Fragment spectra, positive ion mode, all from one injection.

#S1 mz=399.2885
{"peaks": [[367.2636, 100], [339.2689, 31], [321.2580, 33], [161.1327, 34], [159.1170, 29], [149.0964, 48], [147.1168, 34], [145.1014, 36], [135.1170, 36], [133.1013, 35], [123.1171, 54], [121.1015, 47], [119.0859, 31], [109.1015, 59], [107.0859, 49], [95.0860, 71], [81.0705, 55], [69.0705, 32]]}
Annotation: Fragments with one fitting formula: 161.1327 C12H17+, 159.1170 C12H15+, 149.0964 C10H13O+, 145.1014 C11H13+, 123.1171 C9H15+, 119.0859 C9H11+, 109.1015 C8H13+, 107.0859 C8H11+, 95.0860 C7H11+, 81.0705 C6H9+, 69.0705 C5H9+. No formula scored well. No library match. RT = 435 s

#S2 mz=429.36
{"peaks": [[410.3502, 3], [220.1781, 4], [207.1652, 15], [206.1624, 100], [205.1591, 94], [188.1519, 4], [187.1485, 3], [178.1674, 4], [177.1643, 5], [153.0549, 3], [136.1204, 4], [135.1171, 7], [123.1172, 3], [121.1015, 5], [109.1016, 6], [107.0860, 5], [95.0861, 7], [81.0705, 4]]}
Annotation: Fragments with one fitting formula: 109.1016 C8H13+, 95.0861 C7H11+. No formula scored well. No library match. RT = 436 s

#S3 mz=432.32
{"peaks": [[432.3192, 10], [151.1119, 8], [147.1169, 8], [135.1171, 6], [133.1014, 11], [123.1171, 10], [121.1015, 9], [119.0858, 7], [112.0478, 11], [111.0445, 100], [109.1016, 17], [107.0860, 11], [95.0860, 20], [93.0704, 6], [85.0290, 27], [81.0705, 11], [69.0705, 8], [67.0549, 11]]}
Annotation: Ion formula probably C27H43O4+. What was isolated is the M+1 isotope of that ion. RT = 437 s

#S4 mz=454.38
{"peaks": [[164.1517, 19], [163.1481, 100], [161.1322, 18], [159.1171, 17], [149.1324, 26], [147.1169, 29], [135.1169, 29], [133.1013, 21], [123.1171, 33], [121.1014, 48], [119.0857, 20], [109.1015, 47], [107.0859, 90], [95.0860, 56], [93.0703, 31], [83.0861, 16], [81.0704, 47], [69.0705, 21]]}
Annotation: Fragments with one fitting formula: 163.1481 C12H19+, 161.1322 C12H17+, 159.1171 C12H15+, 149.1324 C11H17+, 123.1171 C9H15+, 119.0857 C9H11+, 109.1015 C8H13+, 107.0859 C8H11+, 95.0860 C7H11+, 93.0703 C7H9+, 83.0861 C6H11+, 81.0704 C6H9+, 69.0705 C5H9+. No formula scored well. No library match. RT = 440 s

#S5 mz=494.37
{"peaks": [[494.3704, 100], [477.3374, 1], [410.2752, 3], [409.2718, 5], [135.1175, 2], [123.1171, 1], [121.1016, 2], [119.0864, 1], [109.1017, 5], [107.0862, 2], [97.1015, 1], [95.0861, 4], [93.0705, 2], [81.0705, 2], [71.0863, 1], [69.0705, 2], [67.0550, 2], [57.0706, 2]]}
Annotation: Fragments with one fitting formula: 123.1171 C9H15+, 119.0864 C9H11+, 109.1017 C8H13+, 107.0862 C8H11+, 97.1015 C7H13+, 95.0861 C7H11+, 93.0705 C7H9+, 81.0705 C6H9+, 69.0705 C5H9+, 67.0550 C5H7+. No formula scored well. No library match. RT = 440 s

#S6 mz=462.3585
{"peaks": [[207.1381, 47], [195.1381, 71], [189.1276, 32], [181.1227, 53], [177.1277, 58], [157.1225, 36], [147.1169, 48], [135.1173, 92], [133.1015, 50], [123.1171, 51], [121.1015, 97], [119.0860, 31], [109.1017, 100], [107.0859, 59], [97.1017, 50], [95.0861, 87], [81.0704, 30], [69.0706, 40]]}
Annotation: Fragments with one fitting formula: 157.1225 C9H17O2+, 123.1171 C9H15+, 119.0860 C9H11+, 109.1017 C8H13+, 107.0859 C8H11+, 97.1017 C7H13+, 95.0861 C7H11+, 81.0704 C6H9+. No formula scored well. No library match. RT = 442 s

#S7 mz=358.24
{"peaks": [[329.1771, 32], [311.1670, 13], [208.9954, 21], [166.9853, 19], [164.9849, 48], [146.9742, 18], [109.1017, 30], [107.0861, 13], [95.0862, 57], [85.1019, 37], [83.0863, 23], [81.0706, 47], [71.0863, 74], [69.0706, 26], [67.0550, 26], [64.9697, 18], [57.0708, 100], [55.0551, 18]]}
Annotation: Fragments with one fitting formula: 109.1017 C8H13+, 107.0861 C8H11+, 95.0862 C7H11+, 85.1019 C6H13+, 81.0706 C6H9+. No formula scored well. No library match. RT = 444 s

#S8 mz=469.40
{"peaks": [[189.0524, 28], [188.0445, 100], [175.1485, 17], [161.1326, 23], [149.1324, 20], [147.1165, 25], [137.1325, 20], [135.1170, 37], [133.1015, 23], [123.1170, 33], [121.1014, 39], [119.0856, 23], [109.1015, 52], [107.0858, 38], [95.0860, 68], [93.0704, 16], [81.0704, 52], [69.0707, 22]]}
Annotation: Fragments with one fitting formula: 161.1326 C12H17+, 149.1324 C11H17+, 137.1325 C10H17+, 123.1170 C9H15+, 119.0856 C9H11+, 109.1015 C8H13+, 107.0858 C8H11+, 95.0860 C7H11+, 93.0704 C7H9+, 81.0704 C6H9+. No formula scored well. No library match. RT = 448 s

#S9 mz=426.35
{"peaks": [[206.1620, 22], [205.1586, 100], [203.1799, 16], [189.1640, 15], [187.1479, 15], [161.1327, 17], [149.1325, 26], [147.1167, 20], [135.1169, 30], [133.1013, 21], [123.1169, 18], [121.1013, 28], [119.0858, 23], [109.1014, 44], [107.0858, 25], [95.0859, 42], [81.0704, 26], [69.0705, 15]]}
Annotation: Fragments with one fitting formula: 161.1327 C12H17+, 149.1325 C11H17+, 123.1169 C9H15+, 119.0858 C9H11+, 109.1014 C8H13+, 107.0858 C8H11+, 95.0859 C7H11+, 81.0704 C6H9+, 69.0705 C5H9+. No formula scored well. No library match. RT = 448 s

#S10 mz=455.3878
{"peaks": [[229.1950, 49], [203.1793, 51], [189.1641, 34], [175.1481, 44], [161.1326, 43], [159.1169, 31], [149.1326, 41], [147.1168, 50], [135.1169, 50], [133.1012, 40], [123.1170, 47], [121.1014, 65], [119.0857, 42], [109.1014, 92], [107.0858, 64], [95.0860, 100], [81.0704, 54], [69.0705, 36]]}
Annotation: Fragments with one fitting formula: 161.1326 C12H17+, 159.1169 C12H15+, 149.1326 C11H17+, 123.1170 C9H15+, 119.0857 C9H11+, 109.1014 C8H13+, 107.0858 C8H11+, 95.0860 C7H11+, 81.0704 C6H9+, 69.0705 C5H9+. No formula scored well. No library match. RT = 448 s

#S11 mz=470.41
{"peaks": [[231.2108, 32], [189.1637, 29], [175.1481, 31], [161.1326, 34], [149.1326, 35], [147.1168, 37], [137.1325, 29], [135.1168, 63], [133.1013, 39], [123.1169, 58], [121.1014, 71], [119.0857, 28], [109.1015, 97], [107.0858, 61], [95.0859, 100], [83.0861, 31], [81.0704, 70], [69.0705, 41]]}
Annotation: Fragments with one fitting formula: 161.1326 C12H17+, 149.1326 C11H17+, 137.1325 C10H17+, 123.1169 C9H15+, 119.0857 C9H11+, 109.1015 C8H13+, 107.0858 C8H11+, 95.0859 C7H11+, 83.0861 C6H11+, 81.0704 C6H9+, 69.0705 C5H9+. No formula scored well. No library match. RT = 450 s

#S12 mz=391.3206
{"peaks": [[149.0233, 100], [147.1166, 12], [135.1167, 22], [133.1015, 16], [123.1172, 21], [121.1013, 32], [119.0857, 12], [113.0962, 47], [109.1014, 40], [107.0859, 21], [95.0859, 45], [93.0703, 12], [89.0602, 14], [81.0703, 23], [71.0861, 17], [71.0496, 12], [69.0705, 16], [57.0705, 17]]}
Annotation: Fragments with one fitting formula: 123.1172 C9H15+, 119.0857 C9H11+, 113.0962 C7H13O+, 109.1014 C8H13+, 107.0859 C8H11+, 95.0859 C7H11+, 93.0703 C7H9+, 89.0602 C4H9O2+, 81.0703 C6H9+, 71.0861 C5H11+, 71.0496 C4H7O+, 69.0705 C5H9+, 57.0705 C4H9+. No formula scored well. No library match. RT = 451 s

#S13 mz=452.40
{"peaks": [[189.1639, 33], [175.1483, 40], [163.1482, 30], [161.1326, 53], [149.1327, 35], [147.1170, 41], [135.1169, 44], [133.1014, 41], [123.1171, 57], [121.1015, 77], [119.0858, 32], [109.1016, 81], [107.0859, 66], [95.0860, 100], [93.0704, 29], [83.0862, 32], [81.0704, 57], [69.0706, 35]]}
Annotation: Fragments with one fitting formula: 163.1482 C12H19+, 161.1326 C12H17+, 149.1327 C11H17+, 123.1171 C9H15+, 119.0858 C9H11+, 109.1016 C8H13+, 107.0859 C8H11+, 95.0860 C7H11+, 93.0704 C7H9+, 83.0862 C6H11+, 81.0704 C6H9+, 69.0706 C5H9+. No formula scored well. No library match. RT = 451 s

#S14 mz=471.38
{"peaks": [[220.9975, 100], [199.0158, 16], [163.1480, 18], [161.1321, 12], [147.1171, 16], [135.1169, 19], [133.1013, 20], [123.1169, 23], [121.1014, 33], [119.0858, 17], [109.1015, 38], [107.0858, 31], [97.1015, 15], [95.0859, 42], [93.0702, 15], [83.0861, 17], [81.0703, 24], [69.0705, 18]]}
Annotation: Fragments with one fitting formula: 163.1480 C12H19+, 123.1169 C9H15+, 119.0858 C9H11+, 109.1015 C8H13+, 107.0858 C8H11+, 97.1015 C7H13+, 95.0859 C7H11+, 93.0702 C7H9+, 83.0861 C6H11+, 81.0703 C6H9+, 69.0705 C5H9+. No formula scored well. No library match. RT = 454 s

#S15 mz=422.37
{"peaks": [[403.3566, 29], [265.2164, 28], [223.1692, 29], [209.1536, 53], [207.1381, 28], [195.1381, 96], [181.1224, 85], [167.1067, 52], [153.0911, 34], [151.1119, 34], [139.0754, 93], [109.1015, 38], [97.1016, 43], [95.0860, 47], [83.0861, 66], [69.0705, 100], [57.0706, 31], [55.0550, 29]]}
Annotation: Fragments with one fitting formula: 151.1119 C10H15O+, 109.1015 C8H13+, 97.1016 C7H13+, 95.0860 C7H11+, 83.0861 C6H11+, 69.0705 C5H9+. No formula scored well. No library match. RT = 457 s

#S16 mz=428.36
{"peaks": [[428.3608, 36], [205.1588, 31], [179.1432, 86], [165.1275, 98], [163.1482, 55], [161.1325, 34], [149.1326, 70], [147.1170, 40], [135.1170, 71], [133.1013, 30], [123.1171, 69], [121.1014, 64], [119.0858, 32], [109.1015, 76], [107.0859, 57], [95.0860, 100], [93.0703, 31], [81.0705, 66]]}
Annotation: Ion formula probably C29H47O2+. What was isolated is the M+1 isotope of that ion. RT = 460 s

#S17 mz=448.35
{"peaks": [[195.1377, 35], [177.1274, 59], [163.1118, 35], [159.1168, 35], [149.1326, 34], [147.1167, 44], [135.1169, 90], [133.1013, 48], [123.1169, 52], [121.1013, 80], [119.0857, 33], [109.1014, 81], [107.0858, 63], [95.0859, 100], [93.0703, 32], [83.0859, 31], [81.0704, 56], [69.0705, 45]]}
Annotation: Fragments with one fitting formula: 163.1118 C11H15O+, 159.1168 C12H15+, 149.1326 C11H17+, 123.1169 C9H15+, 119.0857 C9H11+, 109.1014 C8H13+, 107.0858 C8H11+, 95.0859 C7H11+, 93.0703 C7H9+, 83.0859 C6H11+, 81.0704 C6H9+, 69.0705 C5H9+. No formula scored well. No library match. RT = 462 s

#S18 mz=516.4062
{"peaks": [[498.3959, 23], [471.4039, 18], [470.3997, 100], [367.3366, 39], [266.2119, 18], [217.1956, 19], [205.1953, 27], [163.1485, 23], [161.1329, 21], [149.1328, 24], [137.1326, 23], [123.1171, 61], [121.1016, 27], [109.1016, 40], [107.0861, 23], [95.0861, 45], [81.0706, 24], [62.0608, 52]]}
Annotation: Fragments with one fitting formula: 163.1485 C12H19+, 161.1329 C12H17+, 149.1328 C11H17+, 137.1326 C10H17+, 123.1171 C9H15+, 109.1016 C8H13+, 107.0861 C8H11+, 95.0861 C7H11+, 81.0706 C6H9+. No formula scored well. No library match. RT = 464 s

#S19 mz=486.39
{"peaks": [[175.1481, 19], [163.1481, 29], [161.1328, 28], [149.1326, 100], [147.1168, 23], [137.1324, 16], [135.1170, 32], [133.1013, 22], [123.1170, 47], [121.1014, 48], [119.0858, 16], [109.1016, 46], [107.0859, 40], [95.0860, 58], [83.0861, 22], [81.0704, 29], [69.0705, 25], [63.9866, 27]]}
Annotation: Fragments with one fitting formula: 163.1481 C12H19+, 161.1328 C12H17+, 149.1326 C11H17+, 137.1324 C10H17+, 123.1170 C9H15+, 119.0858 C9H11+, 109.1016 C8H13+, 107.0859 C8H11+, 95.0860 C7H11+, 83.0861 C6H11+, 81.0704 C6H9+, 69.0705 C5H9+. No formula scored well. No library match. RT = 466 s

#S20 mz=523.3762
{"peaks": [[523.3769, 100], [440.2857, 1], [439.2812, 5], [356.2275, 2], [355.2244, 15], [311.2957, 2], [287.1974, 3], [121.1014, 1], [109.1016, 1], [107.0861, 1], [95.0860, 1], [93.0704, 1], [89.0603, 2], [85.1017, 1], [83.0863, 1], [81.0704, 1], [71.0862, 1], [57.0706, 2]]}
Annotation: Fragments with one fitting formula: 109.1016 C8H13+, 95.0860 C7H11+, 93.0704 C7H9+, 89.0603 C4H9O2+, 81.0704 C6H9+, 71.0862 C5H11+. Commonly read as 89.0603 (polyethylene glycol unit), though other structures fit. No formula scored well. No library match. RT = 466 s

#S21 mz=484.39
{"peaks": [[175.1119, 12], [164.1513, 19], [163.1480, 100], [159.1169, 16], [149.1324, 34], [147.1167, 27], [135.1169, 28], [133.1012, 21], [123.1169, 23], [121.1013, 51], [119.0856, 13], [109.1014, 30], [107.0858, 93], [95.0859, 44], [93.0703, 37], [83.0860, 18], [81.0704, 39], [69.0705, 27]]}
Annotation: Fragments with one fitting formula: 163.1480 C12H19+, 159.1169 C12H15+, 149.1324 C11H17+, 123.1169 C9H15+, 119.0856 C9H11+, 109.1014 C8H13+, 107.0858 C8H11+, 95.0859 C7H11+, 93.0703 C7H9+, 83.0860 C6H11+, 81.0704 C6H9+, 69.0705 C5H9+. No formula scored well. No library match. RT = 467 s

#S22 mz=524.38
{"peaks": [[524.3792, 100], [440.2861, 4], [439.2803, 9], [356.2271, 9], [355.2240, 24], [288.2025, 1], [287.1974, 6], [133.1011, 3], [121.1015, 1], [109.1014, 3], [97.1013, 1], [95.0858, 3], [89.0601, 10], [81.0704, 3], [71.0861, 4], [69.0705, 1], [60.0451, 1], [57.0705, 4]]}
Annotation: Fragments with one fitting formula: 109.1014 C8H13+, 97.1013 C7H13+, 95.0858 C7H11+, 89.0601 C4H9O2+, 81.0704 C6H9+, 71.0861 C5H11+, 69.0705 C5H9+, 60.0451 C2H6NO+, 57.0705 C4H9+. Commonly read as 89.0601 (polyethylene glycol unit), though other structures fit. No formula scored well. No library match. RT = 467 s

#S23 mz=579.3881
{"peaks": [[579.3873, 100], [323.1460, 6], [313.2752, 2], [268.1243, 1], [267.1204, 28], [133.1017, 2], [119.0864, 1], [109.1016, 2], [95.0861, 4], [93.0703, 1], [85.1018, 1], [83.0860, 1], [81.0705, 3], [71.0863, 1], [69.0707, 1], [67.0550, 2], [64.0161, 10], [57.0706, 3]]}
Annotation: Fragments with one fitting formula: 109.1016 C8H13+, 95.0861 C7H11+, 81.0705 C6H9+, 67.0550 C5H7+, 57.0706 C4H9+. No formula scored well. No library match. RT = 469 s

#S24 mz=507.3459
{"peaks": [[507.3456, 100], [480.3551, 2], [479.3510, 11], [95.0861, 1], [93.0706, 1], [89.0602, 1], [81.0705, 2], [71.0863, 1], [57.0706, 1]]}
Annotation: Fragments with one fitting formula: 95.0861 C7H11+, 81.0705 C6H9+, 71.0863 C5H11+, 57.0706 C4H9+. No formula scored well. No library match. RT = 469 s

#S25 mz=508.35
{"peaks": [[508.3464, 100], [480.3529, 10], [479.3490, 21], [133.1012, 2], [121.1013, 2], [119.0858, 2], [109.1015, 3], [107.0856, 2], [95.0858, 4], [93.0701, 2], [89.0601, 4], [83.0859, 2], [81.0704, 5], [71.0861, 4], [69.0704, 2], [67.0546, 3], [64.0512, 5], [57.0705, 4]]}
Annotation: Fragments with one fitting formula: 119.0858 C9H11+, 109.1015 C8H13+, 107.0856 C8H11+, 95.0858 C7H11+, 93.0701 C7H9+, 89.0601 C4H9O2+, 83.0859 C6H11+, 81.0704 C6H9+, 71.0861 C5H11+, 69.0704 C5H9+, 67.0546 C5H7+, 57.0705 C4H9+. Commonly read as 89.0601 (polyethylene glycol unit), though other structures fit. No formula scored well. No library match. RT = 470 s

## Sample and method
Organism or sample type: Euphorbiaceae
MS platform: Q-Exactive Plus
Preparation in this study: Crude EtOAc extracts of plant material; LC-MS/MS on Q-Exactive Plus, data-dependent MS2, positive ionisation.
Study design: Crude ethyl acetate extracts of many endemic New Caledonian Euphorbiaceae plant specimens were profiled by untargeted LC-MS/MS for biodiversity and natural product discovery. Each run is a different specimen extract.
Material: plant crude extract
Setting: New Caledonia
Extract: ethyl acetate
Method: Q-Exactive Plus, ddMS2, positive mode
Data set: New Caledonian Euphorbiaceae part2
